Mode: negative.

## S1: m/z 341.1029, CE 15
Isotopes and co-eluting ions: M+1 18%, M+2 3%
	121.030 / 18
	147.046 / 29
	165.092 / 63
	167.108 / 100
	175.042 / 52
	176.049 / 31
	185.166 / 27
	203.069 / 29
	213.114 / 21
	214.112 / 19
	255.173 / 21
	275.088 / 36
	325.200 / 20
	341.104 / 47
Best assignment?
Best ion formula, uncertain: C19H17O6-. It comes off at 401 s.

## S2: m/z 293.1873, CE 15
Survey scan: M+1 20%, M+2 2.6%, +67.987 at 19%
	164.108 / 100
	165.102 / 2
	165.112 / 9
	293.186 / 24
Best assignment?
Formula candidates: C16H25N2O3- 0.53. Top candidate: [M-H]- of C16H26N2O3. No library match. It comes off at 359 s.

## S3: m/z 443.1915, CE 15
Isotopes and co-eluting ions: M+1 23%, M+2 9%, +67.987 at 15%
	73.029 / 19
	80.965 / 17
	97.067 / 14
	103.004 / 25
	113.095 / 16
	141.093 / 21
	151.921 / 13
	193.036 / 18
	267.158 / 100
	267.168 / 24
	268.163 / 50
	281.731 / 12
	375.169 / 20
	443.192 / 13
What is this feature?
Best ion formula, uncertain: C21H31O10-. It comes off at 284 s.

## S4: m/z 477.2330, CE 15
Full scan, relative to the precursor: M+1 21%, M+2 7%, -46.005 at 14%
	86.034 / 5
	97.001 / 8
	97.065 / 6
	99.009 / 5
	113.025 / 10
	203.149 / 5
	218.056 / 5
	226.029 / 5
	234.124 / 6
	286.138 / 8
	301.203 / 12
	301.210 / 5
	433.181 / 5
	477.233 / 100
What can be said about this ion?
Best ion formula, uncertain: C22H37O11-. Another ion of the same compound would help confirm this. It comes off at 372 s.

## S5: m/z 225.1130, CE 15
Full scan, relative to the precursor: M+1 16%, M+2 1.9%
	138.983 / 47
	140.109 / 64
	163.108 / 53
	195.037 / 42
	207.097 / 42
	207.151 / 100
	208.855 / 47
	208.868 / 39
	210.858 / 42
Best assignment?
Best ion formula, uncertain: C12H17O4-. Another ion of the same compound would help confirm this. Much of the strong signal is not assigned to this ion. It comes off at 271 s.

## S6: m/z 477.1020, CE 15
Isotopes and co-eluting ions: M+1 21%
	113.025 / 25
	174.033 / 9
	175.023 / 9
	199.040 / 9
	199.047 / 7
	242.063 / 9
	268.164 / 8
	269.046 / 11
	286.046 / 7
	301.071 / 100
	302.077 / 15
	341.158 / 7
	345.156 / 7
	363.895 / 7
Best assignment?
Best ion formula, uncertain: C22H21O12-. Confidence 0.70. It comes off at 316 s.
Assigned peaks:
301.071 = C16H13O6-
269.046 = C15H9O5-
199.047 = C5H11O8-
199.040 = C12H7O3-
113.025 = C5H5O3-
Structure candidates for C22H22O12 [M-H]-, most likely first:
Hesperetin 7-O-glucuronide, COc1ccc(C2CC(=O)c3c(O)cc(OC4OC(C(=O)O)C(O)C(O)C4O)cc3O2)cc1O, p=0.06
COc1c(OC2OC(C(=O)O)C(O)C(O)C2O)cc2c(c1O)C(=O)CC(c1ccccc1O)O2, p=0.04
Hesperetin 5-glucuronide, COc1ccc(C2CC(=O)c3c(cc(O)cc3OC3OC(C(=O)O)C(O)C(O)C3O)O2)cc1O, p=0.03
not listed, p=0.87

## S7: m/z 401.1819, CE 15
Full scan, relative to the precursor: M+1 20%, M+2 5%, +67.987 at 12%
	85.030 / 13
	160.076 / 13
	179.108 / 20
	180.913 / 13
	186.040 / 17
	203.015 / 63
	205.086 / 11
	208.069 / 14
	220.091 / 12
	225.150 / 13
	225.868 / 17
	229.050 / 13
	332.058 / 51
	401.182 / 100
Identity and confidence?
Best ion formula, uncertain: C19H29O9-. A better scan would help confirm this. It comes off at 215 s.

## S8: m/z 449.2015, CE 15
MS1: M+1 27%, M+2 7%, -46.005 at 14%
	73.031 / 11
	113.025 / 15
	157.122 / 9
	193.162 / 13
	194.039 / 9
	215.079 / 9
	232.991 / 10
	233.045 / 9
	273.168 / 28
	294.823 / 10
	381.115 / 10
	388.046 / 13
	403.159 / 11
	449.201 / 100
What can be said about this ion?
Mass differences fit C2H6O to 403.159, C6H8O6 to 273.168. By mass alone: 113.025 C5H5O3-, 73.031 C3H5O2-. Possible markers: 113.025 (hexuronic acid or hexose fragment). No confident formula. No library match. It comes off at 199 s.

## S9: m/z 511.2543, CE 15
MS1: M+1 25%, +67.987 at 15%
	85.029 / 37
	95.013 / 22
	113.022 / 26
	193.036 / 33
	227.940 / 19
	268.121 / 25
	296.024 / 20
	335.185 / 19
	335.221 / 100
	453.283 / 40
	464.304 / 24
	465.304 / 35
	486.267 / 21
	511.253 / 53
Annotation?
Best ion formula, uncertain: C26H39O10-. It comes off at 387 s.

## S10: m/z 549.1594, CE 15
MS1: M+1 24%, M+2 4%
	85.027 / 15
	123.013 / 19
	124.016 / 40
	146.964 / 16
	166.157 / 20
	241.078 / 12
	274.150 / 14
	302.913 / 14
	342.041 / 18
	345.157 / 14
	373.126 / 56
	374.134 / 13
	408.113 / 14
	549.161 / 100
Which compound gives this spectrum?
Best ion formula, uncertain: C26H29O13-. Another ion of the same compound would help confirm this. It comes off at 347 s.

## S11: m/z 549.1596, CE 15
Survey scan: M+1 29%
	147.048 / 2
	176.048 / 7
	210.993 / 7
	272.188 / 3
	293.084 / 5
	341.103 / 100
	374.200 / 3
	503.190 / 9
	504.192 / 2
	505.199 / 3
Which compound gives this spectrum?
Best ion formula, uncertain: C26H29O13-. Confidence 0.54. It comes off at 368 s.
Assigned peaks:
341.103 = C19H17O6-
293.084 = C18H13O4-

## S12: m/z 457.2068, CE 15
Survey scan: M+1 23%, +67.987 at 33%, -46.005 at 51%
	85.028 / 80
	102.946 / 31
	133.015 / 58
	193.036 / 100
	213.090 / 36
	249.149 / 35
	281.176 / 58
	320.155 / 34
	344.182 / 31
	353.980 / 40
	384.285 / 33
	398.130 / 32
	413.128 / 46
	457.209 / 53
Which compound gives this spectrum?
Best ion formula, uncertain: C22H33O10-. It comes off at 353 s.

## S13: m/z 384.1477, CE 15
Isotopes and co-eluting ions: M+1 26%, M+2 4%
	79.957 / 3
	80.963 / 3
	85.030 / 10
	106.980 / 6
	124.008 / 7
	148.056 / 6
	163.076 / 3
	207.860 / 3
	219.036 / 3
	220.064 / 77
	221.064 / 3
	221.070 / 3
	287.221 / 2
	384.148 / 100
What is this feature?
Formula candidates: C18H26NO6S- 0.63. Top candidate: [M-H]- of C18H27NO6S. Under C18H26NO6S-: assigned ions: 220.064 C8H14NO4S-, 163.076 C10H11O2-, 124.008 C2H6NO3S-, 106.980 C2H3O3S-, 85.030 C4H5O2-. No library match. It comes off at 344 s.

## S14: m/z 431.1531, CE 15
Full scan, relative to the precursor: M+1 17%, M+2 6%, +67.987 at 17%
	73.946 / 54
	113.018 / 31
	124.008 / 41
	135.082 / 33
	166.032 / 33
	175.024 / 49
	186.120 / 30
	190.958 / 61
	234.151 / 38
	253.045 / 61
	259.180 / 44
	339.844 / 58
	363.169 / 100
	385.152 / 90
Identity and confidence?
Best ion formula, uncertain: C17H28NaO11-. Another ion of the same compound would help confirm this. Much of the strong signal is not assigned to this ion. It comes off at 208 s.

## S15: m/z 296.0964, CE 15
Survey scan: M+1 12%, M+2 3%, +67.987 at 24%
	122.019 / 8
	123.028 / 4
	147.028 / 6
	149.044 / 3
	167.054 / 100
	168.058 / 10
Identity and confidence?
Ion C14H18NO4S-, likely [M-H]- of C14H19NO4S; structure open. Confidence 0.82. It comes off at 223 s.
Assigned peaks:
167.054 = C9H11OS-
147.028 = C9H7S-

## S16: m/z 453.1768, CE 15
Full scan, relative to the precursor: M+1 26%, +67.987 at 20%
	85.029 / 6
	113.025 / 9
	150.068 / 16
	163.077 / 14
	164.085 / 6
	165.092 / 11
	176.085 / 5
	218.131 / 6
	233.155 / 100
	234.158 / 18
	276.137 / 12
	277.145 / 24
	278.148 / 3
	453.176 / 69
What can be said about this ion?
[M-H]- of C22H30O10; probably alpha-CEHC glucuronide, Cc1c(C)c2c(c(C)c1OC1OC(C(=O)O)C(O)C(O)C1O)CCC(C)(CCC(=O)O)O2 or a near isomer. Confidence 0.87. It comes off at 211 s.
Assigned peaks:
453.176 = C22H29O10- precursor
277.145 = C16H21O4-
233.155 = C15H21O2-
165.092 = C10H13O2-
163.077 = C10H11O2-
113.025 = C5H5O3-
85.029 = C4H5O2-
Structure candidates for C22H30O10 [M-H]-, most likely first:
alpha-CEHC glucuronide, Cc1c(C)c2c(c(C)c1OC1OC(C(=O)O)C(O)C(O)C1O)CCC(C)(CCC(=O)O)O2, p=0.28
not listed, p=0.72

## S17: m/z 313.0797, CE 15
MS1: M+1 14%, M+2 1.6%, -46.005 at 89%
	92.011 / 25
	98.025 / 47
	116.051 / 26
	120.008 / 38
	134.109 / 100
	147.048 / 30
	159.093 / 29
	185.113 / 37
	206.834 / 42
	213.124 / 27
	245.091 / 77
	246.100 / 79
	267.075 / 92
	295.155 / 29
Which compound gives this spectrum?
Mass differences fit CH2O2 to 267.075. By mass alone: 116.051 C8H6N-, 98.025 C4H4NO2-. No confident formula. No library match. It comes off at 235 s.

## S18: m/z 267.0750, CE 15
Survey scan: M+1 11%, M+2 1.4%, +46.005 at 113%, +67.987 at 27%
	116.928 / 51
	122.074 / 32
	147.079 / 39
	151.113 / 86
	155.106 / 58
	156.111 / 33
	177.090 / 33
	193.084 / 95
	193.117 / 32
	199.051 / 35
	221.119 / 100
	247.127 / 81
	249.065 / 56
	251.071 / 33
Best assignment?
Best ion formula, uncertain: C13H12N2NaO3-. Another ion of the same compound would help confirm this. Much of the strong signal is not assigned to this ion. It comes off at 236 s.

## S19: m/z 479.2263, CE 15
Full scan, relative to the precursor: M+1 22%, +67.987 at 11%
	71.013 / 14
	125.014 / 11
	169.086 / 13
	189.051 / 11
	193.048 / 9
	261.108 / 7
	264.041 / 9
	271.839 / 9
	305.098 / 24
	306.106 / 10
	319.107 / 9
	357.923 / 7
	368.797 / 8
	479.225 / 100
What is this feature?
By mass alone: 71.013 C3H3O2-. No confident formula. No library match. It comes off at 244 s.

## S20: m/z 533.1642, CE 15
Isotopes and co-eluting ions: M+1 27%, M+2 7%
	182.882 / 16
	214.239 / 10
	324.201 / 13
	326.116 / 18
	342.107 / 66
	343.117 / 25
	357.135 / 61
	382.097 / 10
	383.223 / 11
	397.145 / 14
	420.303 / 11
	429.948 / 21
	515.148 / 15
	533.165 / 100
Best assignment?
Best ion formula, uncertain: C26H29O12-. It comes off at 317 s.

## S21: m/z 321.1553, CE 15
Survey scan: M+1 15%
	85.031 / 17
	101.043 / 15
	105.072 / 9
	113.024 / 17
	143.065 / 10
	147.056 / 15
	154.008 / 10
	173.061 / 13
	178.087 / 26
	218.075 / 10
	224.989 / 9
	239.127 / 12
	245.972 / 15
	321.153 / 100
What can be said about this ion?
Best ion formula, uncertain: C14H25O8-. A better scan would help confirm this. It comes off at 198 s.

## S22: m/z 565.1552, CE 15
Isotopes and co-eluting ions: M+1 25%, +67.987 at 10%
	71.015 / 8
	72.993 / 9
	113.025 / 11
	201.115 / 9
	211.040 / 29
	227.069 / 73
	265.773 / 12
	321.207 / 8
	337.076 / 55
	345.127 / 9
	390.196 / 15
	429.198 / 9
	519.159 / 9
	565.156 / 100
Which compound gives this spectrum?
Best ion formula, uncertain: C26H29O14-. It comes off at 364 s.

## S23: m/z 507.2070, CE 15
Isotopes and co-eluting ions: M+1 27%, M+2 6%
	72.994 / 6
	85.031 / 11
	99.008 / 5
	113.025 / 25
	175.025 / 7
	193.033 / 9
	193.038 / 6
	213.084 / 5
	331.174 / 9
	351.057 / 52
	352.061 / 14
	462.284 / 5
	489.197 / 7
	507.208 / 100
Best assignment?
Best ion formula, uncertain: C22H35O13-. Confidence 0.80. It comes off at 373 s.
Assigned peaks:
507.208 = C22H35O13- precursor
489.197 = C22H33O12- loss of H2O
351.057 = C12H15O12-
331.174 = C16H27O7-
175.025 = C6H7O6-
113.025 = C5H5O3-
99.008 = C4H3O3-
85.031 = C4H5O2-
72.994 = C2HO3-

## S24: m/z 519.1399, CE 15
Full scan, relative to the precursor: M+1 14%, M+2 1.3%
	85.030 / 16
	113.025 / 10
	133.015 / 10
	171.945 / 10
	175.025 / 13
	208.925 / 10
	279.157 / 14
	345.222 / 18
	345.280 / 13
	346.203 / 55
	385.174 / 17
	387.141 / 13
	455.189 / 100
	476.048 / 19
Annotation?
By mass alone: 113.025 C5H5O3-, 85.030 C4H5O2-. No confident formula. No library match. It comes off at 381 s.

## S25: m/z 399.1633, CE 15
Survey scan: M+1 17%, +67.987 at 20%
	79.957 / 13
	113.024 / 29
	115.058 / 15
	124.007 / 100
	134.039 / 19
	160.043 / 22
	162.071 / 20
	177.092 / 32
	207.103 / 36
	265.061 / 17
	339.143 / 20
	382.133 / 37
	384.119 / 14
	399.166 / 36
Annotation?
Best ion formula, uncertain: C17H28NaO9-. Another ion of the same compound would help confirm this. It comes off at 340 s.

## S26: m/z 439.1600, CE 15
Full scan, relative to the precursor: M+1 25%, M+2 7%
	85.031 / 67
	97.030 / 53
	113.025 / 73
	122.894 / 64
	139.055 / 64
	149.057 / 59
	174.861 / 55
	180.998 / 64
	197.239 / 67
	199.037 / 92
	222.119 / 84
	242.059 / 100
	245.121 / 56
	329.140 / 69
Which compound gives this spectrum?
The ion is C21H27O10-. A better scan would help confirm this. Much of the strong signal is not assigned to this ion. It comes off at 345 s.

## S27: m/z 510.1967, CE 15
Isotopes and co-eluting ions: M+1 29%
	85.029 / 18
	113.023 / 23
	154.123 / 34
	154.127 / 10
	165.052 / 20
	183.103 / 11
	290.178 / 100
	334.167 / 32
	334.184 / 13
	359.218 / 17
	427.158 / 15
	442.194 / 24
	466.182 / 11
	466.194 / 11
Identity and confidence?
Mass differences fit C6H8O6 to 334.167. No confident formula. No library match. It comes off at 251 s.

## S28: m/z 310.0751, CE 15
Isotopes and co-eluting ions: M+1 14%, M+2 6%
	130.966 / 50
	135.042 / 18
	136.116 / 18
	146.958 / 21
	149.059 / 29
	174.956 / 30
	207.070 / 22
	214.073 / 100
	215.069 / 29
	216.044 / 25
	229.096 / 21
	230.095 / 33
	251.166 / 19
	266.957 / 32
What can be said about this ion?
No confident formula. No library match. It comes off at 218 s.

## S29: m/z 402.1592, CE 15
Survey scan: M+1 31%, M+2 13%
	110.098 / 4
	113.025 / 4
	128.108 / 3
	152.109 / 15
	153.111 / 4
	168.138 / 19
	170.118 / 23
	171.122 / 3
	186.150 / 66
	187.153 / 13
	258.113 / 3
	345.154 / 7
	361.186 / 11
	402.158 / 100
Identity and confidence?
By mass alone: 113.025 C5H5O3-, 110.098 C7H12N-. Formula candidates: C18H28NO7S- 0.36. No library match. It comes off at 297 s.

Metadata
Instrument: Waters SYNAPT G2-S
